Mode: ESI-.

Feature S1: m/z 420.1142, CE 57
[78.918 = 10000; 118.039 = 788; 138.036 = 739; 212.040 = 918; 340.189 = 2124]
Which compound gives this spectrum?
Ion formula probably C17H23BrN7O-. This scan alone may not settle the call. (p = 0.80). RT = 78 s.
Annotated peaks: 78.918 = Br-; 118.039 = C6H4N3-; 212.040 = C5H15BrN3O-; 340.189 = C17H22N7O-

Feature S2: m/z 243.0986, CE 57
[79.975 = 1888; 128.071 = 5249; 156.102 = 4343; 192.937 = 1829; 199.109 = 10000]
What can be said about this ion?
Ion formula probably C10H15N2O5-. Likely class: Carboxylic acids and derivatives. (p = 0.74). RT = 79 s.
Annotated peaks: 128.071 = C6H10NO2-; 156.102 = C8H14NO2-; 199.109 = C9H15N2O3-

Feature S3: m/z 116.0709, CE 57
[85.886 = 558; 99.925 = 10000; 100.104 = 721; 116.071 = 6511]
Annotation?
Ion formula probably C5H10NO2-. May be an in-source fragment. RT = 79 s

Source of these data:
Instrument: Thermo Q Exactive HF hybrid Orbitrap
Preparation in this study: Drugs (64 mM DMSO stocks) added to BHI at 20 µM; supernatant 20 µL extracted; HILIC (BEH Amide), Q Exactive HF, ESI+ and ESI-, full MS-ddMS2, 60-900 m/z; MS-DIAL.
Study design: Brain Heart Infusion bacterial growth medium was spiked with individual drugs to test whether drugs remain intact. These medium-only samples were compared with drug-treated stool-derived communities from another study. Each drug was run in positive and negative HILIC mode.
Material: bacterial growth medium
Run type: medium control
Dose: 20 µM
Treatment: Chlorpheniraminemaleate
Medium: Brain Heart Infusion
Study: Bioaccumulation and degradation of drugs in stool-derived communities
